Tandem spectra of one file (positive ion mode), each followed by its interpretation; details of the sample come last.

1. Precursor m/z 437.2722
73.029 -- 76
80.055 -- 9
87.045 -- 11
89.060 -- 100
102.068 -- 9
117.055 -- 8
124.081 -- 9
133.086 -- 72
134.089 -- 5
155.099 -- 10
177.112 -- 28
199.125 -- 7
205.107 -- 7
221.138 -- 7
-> Fragments with one fitting formula: 117.055 C5H9O3+, 89.060 C4H9O2+, 87.045 C4H7O2+, 73.029 C3H5O2+. No confident formula. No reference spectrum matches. RT 521 s.

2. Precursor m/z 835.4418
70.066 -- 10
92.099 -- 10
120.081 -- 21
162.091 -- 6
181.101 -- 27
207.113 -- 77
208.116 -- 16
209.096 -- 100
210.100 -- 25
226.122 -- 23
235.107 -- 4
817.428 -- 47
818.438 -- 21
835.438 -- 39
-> Fragments with one fitting formula: 120.081 C8H10N+, 70.066 C4H8N+. No confident formula. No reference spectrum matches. RT 522 s.

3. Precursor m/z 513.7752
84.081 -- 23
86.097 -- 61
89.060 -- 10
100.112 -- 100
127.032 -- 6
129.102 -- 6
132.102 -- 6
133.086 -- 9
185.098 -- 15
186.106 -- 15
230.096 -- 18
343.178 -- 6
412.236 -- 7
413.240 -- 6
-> Fragments with one fitting formula: 129.102 C6H13N2O+, 100.112 C6H14N+, 89.060 C4H9O2+, 86.097 C5H12N+, 84.081 C5H10N+. No confident formula. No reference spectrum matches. RT 524 s.

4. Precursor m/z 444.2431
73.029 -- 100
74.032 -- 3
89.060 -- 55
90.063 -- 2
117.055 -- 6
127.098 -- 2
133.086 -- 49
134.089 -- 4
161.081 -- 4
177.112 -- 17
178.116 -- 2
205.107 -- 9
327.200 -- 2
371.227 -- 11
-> Fragments with one fitting formula: 117.055 C5H9O3+, 89.060 C4H9O2+, 73.029 C3H5O2+. No confident formula. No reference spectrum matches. RT 527 s.

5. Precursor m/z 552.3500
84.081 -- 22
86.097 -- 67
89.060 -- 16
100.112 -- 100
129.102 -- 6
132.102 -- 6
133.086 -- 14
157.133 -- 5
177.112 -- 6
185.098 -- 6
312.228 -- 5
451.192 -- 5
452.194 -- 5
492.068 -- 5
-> Fragments with one fitting formula: 100.112 C6H14N+, 89.060 C4H9O2+, 86.097 C5H12N+, 84.081 C5H10N+. No confident formula. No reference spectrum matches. RT 527 s.

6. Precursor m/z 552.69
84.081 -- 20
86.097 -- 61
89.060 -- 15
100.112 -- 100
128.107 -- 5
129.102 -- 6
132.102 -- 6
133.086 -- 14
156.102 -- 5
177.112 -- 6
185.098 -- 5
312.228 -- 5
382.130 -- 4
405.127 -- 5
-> Fragments with one fitting formula: 129.102 C6H13N2O+, 100.112 C6H14N+, 89.060 C4H9O2+, 86.097 C5H12N+, 84.081 C5H10N+. No confident formula. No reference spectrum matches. RT 527 s.

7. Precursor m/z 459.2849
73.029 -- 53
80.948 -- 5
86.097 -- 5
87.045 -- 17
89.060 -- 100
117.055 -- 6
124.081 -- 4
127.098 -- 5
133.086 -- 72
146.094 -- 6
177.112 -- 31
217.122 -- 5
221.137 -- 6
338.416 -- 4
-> Fragments with one fitting formula: 127.098 C5H11N4+, 117.055 C5H9O3+, 89.060 C4H9O2+, 87.045 C4H7O2+, 73.029 C3H5O2+. No confident formula. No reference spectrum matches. RT 527 s.

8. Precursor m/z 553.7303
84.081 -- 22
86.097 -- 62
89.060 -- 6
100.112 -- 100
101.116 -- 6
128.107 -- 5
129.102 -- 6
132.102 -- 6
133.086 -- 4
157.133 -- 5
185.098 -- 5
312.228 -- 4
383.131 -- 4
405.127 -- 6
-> Fragments with one fitting formula: 100.112 C6H14N+, 89.060 C4H9O2+, 86.097 C5H12N+, 84.081 C5H10N+. No confident formula. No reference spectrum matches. RT 532 s.

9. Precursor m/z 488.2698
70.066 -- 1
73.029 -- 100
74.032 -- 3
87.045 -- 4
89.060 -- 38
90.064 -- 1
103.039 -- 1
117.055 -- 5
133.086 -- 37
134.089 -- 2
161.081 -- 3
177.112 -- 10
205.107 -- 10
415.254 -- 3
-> Fragments with one fitting formula: 89.060 C4H9O2+, 73.029 C3H5O2+. No confident formula. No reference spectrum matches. RT 533 s.

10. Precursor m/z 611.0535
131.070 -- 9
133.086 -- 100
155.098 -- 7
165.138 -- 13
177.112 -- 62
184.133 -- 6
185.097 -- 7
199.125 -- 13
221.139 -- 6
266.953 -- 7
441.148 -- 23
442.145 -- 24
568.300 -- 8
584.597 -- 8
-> No confident formula. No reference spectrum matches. RT 534 s.

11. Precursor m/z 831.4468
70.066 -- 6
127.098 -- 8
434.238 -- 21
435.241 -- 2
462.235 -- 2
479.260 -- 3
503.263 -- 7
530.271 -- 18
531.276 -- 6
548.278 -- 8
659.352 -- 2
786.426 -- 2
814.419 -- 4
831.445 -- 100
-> Fragments with one fitting formula: 127.098 C5H11N4+, 70.066 C4H8N+. No confident formula. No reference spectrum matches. RT 536 s.

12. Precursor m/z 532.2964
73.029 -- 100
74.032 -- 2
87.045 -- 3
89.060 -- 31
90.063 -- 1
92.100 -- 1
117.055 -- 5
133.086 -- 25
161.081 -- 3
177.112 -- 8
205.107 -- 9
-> Fragments with one fitting formula: 117.055 C5H9O3+, 89.060 C4H9O2+, 73.029 C3H5O2+. No confident formula. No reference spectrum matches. RT 537 s.

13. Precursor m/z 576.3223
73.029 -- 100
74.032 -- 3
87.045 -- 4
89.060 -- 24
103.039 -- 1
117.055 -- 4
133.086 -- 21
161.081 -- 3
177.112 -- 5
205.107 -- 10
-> Fragments with one fitting formula: 89.060 C4H9O2+, 73.029 C3H5O2+. No confident formula. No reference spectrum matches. RT 541 s.

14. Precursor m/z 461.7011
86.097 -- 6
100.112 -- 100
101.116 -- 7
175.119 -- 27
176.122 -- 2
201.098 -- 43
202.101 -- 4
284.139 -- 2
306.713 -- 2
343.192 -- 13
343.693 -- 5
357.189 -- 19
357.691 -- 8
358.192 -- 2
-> Fragments with one fitting formula: 100.112 C6H14N+, 86.097 C5H12N+. No confident formula. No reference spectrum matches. RT 543 s.

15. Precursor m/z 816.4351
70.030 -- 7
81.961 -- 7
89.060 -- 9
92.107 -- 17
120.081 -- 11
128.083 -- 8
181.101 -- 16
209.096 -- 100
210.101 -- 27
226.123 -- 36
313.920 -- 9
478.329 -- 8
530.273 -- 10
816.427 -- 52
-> Fragments with one fitting formula: 120.081 C8H10N+, 89.060 C4H9O2+, 70.030 C3H4NO+. No confident formula. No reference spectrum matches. RT 545 s.

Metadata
Organism or sample type: Theonella swinhoei
Instrument: Q Exactive
Study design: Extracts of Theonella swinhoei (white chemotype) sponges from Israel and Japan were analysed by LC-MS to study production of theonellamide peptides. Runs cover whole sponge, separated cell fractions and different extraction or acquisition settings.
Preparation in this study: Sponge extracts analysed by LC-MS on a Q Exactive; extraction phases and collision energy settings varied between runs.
Data set: Theonella swinhoei (white chemotype)
